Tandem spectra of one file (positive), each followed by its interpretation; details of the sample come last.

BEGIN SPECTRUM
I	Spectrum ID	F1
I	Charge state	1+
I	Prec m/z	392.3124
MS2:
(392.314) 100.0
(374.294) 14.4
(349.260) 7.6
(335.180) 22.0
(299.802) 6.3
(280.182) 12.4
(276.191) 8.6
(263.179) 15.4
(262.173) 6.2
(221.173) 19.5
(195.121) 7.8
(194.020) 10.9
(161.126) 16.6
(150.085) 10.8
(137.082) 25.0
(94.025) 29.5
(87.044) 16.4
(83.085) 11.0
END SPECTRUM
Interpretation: By mass alone: 87.044 C4H7O2+, 83.085 C6H11+. RT = 21.8 min

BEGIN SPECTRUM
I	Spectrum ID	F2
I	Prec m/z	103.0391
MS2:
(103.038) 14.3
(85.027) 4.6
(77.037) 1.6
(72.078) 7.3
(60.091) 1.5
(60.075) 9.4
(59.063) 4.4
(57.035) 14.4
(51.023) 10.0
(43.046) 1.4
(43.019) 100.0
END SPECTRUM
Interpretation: C4H7O3+; most likely C4H6O3 as [M+H]+. No structure assigned. RT = 21.9 min.
Candidates for C4H6O3 [M+H]+, with the chance of each: Acetoacetic acid, CC(=O)CC(=O)O, p=0.08; Acetic anhydride, CC(=O)OC(C)=O, p=0.04; other, p=0.88
Assigned peaks: m/z 103.038 precursor; m/z 57.035 C3H5O+; m/z 43.019 C2H3O+

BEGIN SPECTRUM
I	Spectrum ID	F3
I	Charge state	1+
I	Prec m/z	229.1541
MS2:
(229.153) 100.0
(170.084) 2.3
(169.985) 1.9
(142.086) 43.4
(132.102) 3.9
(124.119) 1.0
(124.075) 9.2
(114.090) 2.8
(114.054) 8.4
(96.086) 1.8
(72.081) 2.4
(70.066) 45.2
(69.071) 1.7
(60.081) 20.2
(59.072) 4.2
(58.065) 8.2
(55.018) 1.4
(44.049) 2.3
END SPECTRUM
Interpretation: Tentatively Tmap, CC(C(=O)N1CCCC1C(=O)[O-])[N+](C)(C)C (C11H21N2O3, [M]+). Likely class: Carboxylic acids and derivatives. RT = 21.9 min.
Candidates for C11H20N2O3 [M]+, with the chance of each: Tmap, CC(C(=O)N1CCCC1C(=O)[O-])[N+](C)(C)C, p=0.69; other, p=0.31
Assigned peaks: m/z 229.153 precursor; m/z 142.086 C7H12NO2+; m/z 132.102 C6H14NO2+; m/z 124.075 C7H10NO+; m/z 72.081 C4H10N+; m/z 70.066 C4H8N+; m/z 60.081 C3H10N+; m/z 58.065 C3H8N+; m/z 44.049 C2H6N+

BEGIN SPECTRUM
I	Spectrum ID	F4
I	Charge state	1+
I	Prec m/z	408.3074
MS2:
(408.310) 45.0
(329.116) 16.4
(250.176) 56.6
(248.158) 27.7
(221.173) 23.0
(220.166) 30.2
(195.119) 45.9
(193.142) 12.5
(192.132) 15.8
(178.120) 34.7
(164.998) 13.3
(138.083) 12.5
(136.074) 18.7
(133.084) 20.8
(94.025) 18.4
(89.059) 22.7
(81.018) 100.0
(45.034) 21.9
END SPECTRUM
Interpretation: By mass alone: 89.059 C4H9O2+, 45.034 C2H5O+. Commonly read as 89.059 (polyethylene glycol unit), though other structures fit. RT = 22.0 min

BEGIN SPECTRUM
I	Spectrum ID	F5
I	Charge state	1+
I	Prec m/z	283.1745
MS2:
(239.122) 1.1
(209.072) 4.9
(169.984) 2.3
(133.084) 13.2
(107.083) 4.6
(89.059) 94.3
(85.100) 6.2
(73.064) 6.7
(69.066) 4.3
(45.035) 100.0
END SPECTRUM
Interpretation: Tentative composition C12H27O7+. Another ion of the same compound would help confirm this. RT = 22.1 min

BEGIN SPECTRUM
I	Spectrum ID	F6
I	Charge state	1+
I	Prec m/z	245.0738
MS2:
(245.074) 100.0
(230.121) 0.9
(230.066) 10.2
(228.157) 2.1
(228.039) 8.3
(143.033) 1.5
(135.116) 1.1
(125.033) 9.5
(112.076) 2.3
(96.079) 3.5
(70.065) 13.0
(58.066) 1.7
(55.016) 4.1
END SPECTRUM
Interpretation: Tentative composition C7H14N2NaO6+. This scan alone may not settle the call. RT = 22.1 min.
Assigned peaks: m/z 245.074 precursor; m/z 143.033 C6H7O4+; m/z 125.033 C3H6N2NaO2+; m/z 112.076 C6H10NO+; m/z 96.079 C4H11NNa+; m/z 70.065 C4H8N+; m/z 58.066 C3H8N+; m/z 55.016 CH4NaO+

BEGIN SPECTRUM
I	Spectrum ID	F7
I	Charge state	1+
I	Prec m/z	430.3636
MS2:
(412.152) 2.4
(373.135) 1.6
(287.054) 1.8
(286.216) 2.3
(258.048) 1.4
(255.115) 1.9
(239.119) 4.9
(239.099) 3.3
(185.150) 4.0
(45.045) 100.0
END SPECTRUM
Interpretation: Formula candidates: C23H48N3O4+ (score 0.10, explains 41%). RT = 22.2 min

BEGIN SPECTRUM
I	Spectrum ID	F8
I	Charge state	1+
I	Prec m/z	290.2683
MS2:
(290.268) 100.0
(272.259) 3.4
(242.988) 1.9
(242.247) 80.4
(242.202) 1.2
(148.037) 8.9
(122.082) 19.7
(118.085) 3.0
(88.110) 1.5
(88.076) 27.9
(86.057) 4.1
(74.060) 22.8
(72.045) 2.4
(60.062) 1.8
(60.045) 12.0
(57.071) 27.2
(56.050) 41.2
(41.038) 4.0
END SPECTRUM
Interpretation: Tentatively N,N-bis(2-hydroxyethyl)dodecan-1-amine oxide, CCCCCCCCCCCC[N+]([O-])(CCO)CCO or a related isomer (C16H35NO3, [M+H]+). Likely class: Organonitrogen compounds. RT = 22.3 min.
Candidates for C16H35NO3 [M+H]+, with the chance of each: N,N-bis(2-hydroxyethyl)dodecan-1-amine oxide, CCCCCCCCCCCC[N+]([O-])(CCO)CCO, p=0.30; other, p=0.70
Assigned peaks: m/z 290.268 precursor; m/z 272.259 C16H34NO2+; m/z 242.247 C15H32NO+; m/z 88.076 C4H10NO+; m/z 74.060 C3H8NO+; m/z 60.045 C2H6NO+; m/z 56.050 C3H6N+; m/z 41.038 C3H5+

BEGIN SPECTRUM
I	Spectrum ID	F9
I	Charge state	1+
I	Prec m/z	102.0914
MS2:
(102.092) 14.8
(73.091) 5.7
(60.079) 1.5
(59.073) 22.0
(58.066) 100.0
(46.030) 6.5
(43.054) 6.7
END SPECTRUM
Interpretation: Likely Glycine betaine aldehyde, C[N+](C)(C)CC=O or a close isomer (C5H12NO, [M]+). RT = 22.3 min.
Candidates for C5H12NO [M]+, with the chance of each: Glycine betaine aldehyde, C[N+](C)(C)CC=O, p=0.47; other, p=0.53
Assigned peaks: m/z 102.092 precursor; m/z 58.066 C3H8N+; m/z 46.030 CH4NO+; m/z 43.054 C3H7+

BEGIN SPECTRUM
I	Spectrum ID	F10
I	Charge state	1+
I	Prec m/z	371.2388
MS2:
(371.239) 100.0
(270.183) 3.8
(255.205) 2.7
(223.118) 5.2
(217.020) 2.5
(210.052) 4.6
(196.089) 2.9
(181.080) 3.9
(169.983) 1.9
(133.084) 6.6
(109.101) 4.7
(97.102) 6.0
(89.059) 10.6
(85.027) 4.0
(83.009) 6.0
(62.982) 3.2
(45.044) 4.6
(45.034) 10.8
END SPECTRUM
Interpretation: By mass alone: 109.101 C8H13+, 97.102 C7H13+, 89.059 C4H9O2+, 45.034 C2H5O+. Commonly read as 89.059 (polyethylene glycol unit), though other structures fit. RT = 22.3 min

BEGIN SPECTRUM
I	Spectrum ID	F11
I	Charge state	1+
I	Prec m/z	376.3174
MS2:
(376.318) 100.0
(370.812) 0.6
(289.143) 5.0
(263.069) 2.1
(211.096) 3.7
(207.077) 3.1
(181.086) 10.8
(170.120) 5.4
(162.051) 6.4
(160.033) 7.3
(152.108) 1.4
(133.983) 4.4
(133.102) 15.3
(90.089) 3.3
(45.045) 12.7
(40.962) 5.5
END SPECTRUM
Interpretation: By mass alone: 152.108 C9H14NO+, 133.102 C10H13+. Formula candidates: C19H42N3O4+ (score 0.10, explains 43%). RT = 22.6 min

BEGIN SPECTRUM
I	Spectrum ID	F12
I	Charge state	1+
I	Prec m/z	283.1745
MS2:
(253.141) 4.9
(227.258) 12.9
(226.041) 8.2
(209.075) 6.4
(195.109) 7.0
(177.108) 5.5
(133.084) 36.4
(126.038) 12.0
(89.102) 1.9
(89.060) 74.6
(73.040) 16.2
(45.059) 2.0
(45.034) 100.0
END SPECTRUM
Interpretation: Likely Hexaethylene glycol, OCCOCCOCCOCCOCCOCCO (C12H26O7, [M+H]+). Likely class: Organooxygen compounds. This scan alone may not settle the call. RT = 22.6 min.
Candidates for C12H26O7 [M+H]+, with the chance of each: Hexaethylene glycol, OCCOCCOCCOCCOCCOCCO, p=0.81; other, p=0.19
Assigned peaks: m/z 89.060 C4H9O2+ from *CCOCCO; m/z 45.034 C2H5O+

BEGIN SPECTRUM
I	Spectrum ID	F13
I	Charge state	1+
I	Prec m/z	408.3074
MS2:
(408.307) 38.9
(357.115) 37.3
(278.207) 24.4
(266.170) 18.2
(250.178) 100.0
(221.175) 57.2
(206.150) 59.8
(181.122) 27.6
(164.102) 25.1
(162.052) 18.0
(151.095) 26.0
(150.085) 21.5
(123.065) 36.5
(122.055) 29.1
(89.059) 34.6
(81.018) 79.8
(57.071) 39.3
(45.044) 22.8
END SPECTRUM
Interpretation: By mass alone: 89.059 C4H9O2+, 57.071 C4H9+. Commonly read as 89.059 (polyethylene glycol unit), though other structures fit. RT = 22.7 min

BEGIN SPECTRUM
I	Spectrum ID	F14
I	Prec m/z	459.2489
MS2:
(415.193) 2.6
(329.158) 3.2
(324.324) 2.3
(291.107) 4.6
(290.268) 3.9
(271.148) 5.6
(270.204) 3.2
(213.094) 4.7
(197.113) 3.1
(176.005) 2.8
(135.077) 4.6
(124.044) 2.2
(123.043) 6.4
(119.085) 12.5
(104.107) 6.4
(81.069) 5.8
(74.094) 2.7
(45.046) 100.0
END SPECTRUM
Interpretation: By mass alone: 119.085 C9H11+, 104.107 C5H14NO+. RT = 22.7 min

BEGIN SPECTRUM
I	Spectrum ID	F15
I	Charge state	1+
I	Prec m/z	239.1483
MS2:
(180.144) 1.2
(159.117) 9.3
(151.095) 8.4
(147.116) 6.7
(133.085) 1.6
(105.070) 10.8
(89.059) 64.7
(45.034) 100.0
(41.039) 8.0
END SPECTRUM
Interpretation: Likely pentaethylene glycol, OCCOCCOCCOCCOCCO or a close isomer (C10H22O6, [M+H]+). Likely class: Organooxygen compounds. RT = 22.7 min.
Candidates for C10H22O6 [M+H]+, with the chance of each: pentaethylene glycol, OCCOCCOCCOCCOCCO, p=0.37; other, p=0.63
Assigned peaks: m/z 105.070 C8H9+; m/z 89.059 C4H9O2+; m/z 45.034 C2H5O+; m/z 41.039 C3H5+

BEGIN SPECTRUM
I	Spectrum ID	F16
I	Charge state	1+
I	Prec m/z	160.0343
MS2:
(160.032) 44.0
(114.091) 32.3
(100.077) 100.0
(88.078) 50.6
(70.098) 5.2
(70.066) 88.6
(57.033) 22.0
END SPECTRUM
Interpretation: No confident match or formula. RT = 22.8 min

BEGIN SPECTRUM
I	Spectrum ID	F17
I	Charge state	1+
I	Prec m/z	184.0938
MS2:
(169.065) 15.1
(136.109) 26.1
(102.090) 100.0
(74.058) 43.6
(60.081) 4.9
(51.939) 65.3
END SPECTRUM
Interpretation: Ion formula C7H15NNaO3+; adduct and structure open. Another ion of the same compound would help confirm this. RT = 22.8 min

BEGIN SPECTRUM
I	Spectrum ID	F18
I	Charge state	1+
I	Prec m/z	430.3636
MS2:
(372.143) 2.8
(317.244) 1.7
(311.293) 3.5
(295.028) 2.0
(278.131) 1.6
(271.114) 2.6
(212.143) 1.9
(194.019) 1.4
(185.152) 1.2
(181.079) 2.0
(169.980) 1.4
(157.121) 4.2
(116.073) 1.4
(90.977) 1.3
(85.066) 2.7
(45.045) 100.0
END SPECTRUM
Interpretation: Formula candidates: C23H48N3O4+ (score 0.41, explains 65%). RT = 22.8 min

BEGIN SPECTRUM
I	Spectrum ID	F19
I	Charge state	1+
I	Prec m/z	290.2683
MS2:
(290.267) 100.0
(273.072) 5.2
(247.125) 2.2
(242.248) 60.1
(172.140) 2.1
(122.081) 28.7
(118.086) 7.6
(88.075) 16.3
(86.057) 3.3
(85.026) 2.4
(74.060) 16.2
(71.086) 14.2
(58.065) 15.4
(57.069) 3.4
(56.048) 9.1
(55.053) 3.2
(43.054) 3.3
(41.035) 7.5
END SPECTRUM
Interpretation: Tentatively N,N-bis(2-hydroxyethyl)dodecan-1-amine oxide, CCCCCCCCCCCC[N+]([O-])(CCO)CCO or a related isomer (C16H35NO3, [M+H]+). Likely class: Organonitrogen compounds. RT = 22.8 min.
Candidates for C16H35NO3 [M+H]+, with the chance of each: N,N-bis(2-hydroxyethyl)dodecan-1-amine oxide, CCCCCCCCCCCC[N+]([O-])(CCO)CCO, p=0.30; other, p=0.70
Assigned peaks: m/z 290.267 precursor; m/z 242.248 C15H32NO+; m/z 122.081 C4H12NO3+; m/z 118.086 C5H12NO2+; m/z 88.075 C4H10NO+; m/z 74.060 C3H8NO+; m/z 71.086 C5H11+; m/z 58.065 C3H8N+; m/z 57.069 C4H9+; m/z 56.048 C3H6N+; m/z 55.053 C4H7+; m/z 43.054 C3H7+

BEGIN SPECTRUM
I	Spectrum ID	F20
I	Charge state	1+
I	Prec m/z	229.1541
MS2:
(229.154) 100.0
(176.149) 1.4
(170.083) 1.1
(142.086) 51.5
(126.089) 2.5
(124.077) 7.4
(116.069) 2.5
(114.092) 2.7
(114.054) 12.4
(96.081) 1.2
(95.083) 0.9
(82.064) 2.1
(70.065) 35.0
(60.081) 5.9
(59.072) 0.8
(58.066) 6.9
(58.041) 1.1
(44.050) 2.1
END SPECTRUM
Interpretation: Tentatively Tmap, CC(C(=O)N1CCCC1C(=O)[O-])[N+](C)(C)C (C11H21N2O3, [M]+). Likely class: Carboxylic acids and derivatives. RT = 23.0 min.
Candidates for C11H20N2O3 [M]+, with the chance of each: Tmap, CC(C(=O)N1CCCC1C(=O)[O-])[N+](C)(C)C, p=0.70; other, p=0.30
Assigned peaks: m/z 229.154 precursor; m/z 142.086 C7H12NO2+; m/z 114.092 C6H12NO+; m/z 114.054 C5H8NO2+; m/z 82.064 C5H8N+; m/z 70.065 C4H8N+; m/z 60.081 C3H10N+; m/z 58.066 C3H8N+; m/z 44.050 C2H6N+

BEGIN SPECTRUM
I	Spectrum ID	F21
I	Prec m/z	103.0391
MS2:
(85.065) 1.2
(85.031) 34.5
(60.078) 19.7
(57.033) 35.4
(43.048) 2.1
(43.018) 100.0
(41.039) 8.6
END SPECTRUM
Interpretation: Tentatively Acetoacetic acid, CC(=O)CC(=O)O (C4H6O3, [M+H]+). RT = 23.0 min.
Candidates for C4H6O3 [M+H]+, with the chance of each: Acetoacetic acid, CC(=O)CC(=O)O, p=0.60; other, p=0.40
Assigned peaks: m/z 57.033 C3H5O+; m/z 43.018 C2H3O+; m/z 41.039 C3H5+

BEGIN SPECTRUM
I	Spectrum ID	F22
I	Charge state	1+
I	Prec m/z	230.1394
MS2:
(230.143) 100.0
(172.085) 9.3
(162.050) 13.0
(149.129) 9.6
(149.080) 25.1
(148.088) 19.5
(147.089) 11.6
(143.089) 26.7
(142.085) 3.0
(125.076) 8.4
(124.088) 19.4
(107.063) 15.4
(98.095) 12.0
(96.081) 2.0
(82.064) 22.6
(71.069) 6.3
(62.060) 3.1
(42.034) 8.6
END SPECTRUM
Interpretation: By mass alone: 98.095 C6H12N+, 96.081 C6H10N+, 62.060 C2H8NO+, 42.034 C2H4N+. RT = 23.3 min

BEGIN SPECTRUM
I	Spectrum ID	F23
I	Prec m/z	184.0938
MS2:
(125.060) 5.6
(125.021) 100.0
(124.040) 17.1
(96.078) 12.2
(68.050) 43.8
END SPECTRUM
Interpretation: Tentative composition C7H15NNaO3+. This scan alone may not settle the call. RT = 23.4 min.
Candidates for C7H16NO3 [M+Na]+, with the chance of each: Carnitine, C[N+](C)(C)CC(O)CC(=O)O, p=0.30; other, p=0.70
Assigned peaks: m/z 125.060 C7H9O2+; m/z 125.021 C4H6NaO3+; m/z 96.078 C4H11NNa+; m/z 68.050 C4H6N+

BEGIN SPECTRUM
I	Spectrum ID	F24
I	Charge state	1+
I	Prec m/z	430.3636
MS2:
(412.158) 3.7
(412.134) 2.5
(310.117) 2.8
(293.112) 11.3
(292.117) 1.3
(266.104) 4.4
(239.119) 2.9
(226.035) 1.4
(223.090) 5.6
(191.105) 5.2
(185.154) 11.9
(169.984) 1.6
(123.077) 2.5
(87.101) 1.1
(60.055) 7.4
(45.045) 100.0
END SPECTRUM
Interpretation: Formula candidates: C23H48N3O4+ (score 0.22, explains 51%). RT = 23.4 min

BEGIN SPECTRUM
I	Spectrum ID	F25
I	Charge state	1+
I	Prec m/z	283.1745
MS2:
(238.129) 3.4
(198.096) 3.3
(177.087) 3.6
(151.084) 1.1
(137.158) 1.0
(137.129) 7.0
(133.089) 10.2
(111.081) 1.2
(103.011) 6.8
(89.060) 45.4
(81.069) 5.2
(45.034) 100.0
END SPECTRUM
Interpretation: Tentatively Hexaethylene glycol, OCCOCCOCCOCCOCCOCCO (C12H26O7, [M+H]+). Likely class: Organooxygen compounds. RT = 23.4 min.
Candidates for C12H26O7 [M+H]+, with the chance of each: Hexaethylene glycol, OCCOCCOCCOCCOCCOCCO, p=0.68; other, p=0.32
Assigned peaks: m/z 89.060 C4H9O2+; m/z 81.069 C6H9+; m/z 45.034 C2H5O+

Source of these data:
Source: Homo sapiens
MS platform: 6545 Q-TOF LC/MS
Dose: 20 uL injection
Data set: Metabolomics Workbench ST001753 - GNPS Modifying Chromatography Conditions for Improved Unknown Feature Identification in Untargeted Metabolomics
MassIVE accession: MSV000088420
